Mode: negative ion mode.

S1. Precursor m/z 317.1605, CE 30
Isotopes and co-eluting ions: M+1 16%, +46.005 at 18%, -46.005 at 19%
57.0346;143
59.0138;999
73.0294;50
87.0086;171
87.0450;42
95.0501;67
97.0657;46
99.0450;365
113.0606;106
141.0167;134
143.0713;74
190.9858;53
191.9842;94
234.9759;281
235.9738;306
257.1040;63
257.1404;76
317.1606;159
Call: Tentative composition C15H25O7-. (p = 0.84). Retention time: 28.2 min.
Peak formulas, by exact mass: 57.0346 C3H5O- | 59.0138 C2H3O2- | 73.0294 C3H5O2- | 87.0086 C3H3O3- | 87.0450 C4H7O2- | 95.0501 C6H7O- | 97.0657 C6H9O- | 99.0450 C5H7O2- | 113.0606 C6H9O2- | 143.0713 C7H11O3- loss of C8H14O4 | 257.1040 C12H17O6- loss of C3H8O | 257.1404 C13H21O5- loss of C2H4O2 | 317.1606 precursor

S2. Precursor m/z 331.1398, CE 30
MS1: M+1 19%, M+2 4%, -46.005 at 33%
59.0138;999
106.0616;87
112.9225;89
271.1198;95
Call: Tentative composition C15H23O8-. (p = 0.85). Retention time: 28.1 min.
Peak formulas, by exact mass: 59.0138 C2H3O2-

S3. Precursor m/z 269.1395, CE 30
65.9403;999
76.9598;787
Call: Tentative composition C14H21O5-. A better scan would help confirm this. The spectrum may be mixed. Retention time: 28.1 min.

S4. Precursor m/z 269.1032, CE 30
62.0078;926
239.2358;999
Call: Tentative composition C13H17O6-. A better scan would help confirm this. The spectrum may be mixed. Retention time: 28.2 min.

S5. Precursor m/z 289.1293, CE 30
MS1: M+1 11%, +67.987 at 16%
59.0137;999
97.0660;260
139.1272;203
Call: Tentative composition C13H21O7-. A better scan would help confirm this. (p = 0.89). Retention time: 28.1 min.
Peak formulas, by exact mass: 59.0137 C2H3O2- | 97.0660 C6H9O- loss of C7H12O6

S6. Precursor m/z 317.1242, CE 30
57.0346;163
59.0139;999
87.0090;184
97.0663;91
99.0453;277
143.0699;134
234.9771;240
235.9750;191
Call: Tentative composition C14H21O8-. This spectrum alone may not be enough to confirm it. (p = 0.67) The spectrum may be mixed. Retention time: 28.2 min.
Peak formulas, by exact mass: 57.0346 C3H5O- | 59.0139 C2H3O2- | 87.0090 C3H3O3- | 97.0663 C6H9O- | 99.0453 C5H7O2-

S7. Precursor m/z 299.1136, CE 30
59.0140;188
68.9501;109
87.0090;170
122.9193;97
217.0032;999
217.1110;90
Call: Unknown. The spectrum may be mixed. Retention time: 28.1 min.

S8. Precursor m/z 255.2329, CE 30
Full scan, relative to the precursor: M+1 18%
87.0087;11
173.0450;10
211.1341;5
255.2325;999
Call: Tentative composition C16H31O2-. A better scan would help confirm this. Retention time: 28.1 min.

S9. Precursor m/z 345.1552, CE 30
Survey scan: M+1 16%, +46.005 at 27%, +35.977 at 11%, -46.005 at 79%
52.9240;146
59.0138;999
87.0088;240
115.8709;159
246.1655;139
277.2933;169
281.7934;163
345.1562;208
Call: Tentative composition C16H25O8-. (p = 0.65). Retention time: 28.2 min.
Peak formulas, by exact mass: 59.0138 C2H3O2- | 87.0088 C3H3O3- | 345.1562 precursor

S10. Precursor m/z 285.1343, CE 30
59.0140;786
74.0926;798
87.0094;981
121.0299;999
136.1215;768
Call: Tentative composition C14H21O6-. (p = 0.64) The spectrum may be mixed. Retention time: 28.1 min.
Peak formulas, by exact mass: 59.0140 C2H3O2- | 87.0094 C3H3O3- loss of C11H18O3 | 121.0299 C7H5O2- loss of C7H16O4

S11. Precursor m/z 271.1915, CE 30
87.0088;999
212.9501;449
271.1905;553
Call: Ion formula C15H27O4-; adduct and structure open. A better scan would help confirm this. (p = 0.97) The spectrum may be mixed. Retention time: 28.2 min.
Peak formulas, by exact mass: 87.0088 C3H3O3- loss of C12H24O | 271.1905 precursor

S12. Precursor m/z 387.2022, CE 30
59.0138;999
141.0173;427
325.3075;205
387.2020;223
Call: Ion formula C19H31O8-; adduct and structure open. A better scan would help confirm this. (p = 0.96) The spectrum may be mixed. Retention time: 28.1 min.
Peak formulas, by exact mass: 59.0138 C2H3O2- | 387.2020 precursor

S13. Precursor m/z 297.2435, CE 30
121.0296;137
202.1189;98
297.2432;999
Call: Ion formula C18H33O3-; adduct and structure open. A better scan would help confirm this. The spectrum may be mixed. Retention time: 28.1 min.

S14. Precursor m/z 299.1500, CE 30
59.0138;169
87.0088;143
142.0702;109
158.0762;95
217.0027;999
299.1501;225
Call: Tentative composition C15H23O6-. This ion alone may not settle the call. Much of the strong signal is not assigned to this ion. The spectrum may be mixed. Retention time: 28.1 min.

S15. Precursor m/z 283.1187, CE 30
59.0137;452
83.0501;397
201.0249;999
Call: Tentative composition C14H19O6-. A better scan would help confirm this. The spectrum may be mixed. Retention time: 28.1 min.

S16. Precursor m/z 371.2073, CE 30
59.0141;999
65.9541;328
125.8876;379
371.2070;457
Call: Tentative composition C19H31O7-. (p = 0.85) The spectrum may be mixed. Retention time: 28.1 min.
Peak formulas, by exact mass: 59.0141 C2H3O2- | 371.2070 precursor

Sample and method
Organism: Caenorhabditis elegans
Acquired on: Thermo Orbitrap ID-X Tribrid
Study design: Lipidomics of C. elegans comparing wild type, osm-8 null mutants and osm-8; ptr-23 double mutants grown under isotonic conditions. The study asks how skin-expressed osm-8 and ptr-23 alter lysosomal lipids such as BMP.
Sample metadata: method: negative mode lipidomics, C18; medium: NGM plates with OP50, 51 mM NaCl; material: whole worms (day 1 adults); time: day 1 adult; genotype: osm-8(dr170) ptr-23(dr180) double mutant
Title: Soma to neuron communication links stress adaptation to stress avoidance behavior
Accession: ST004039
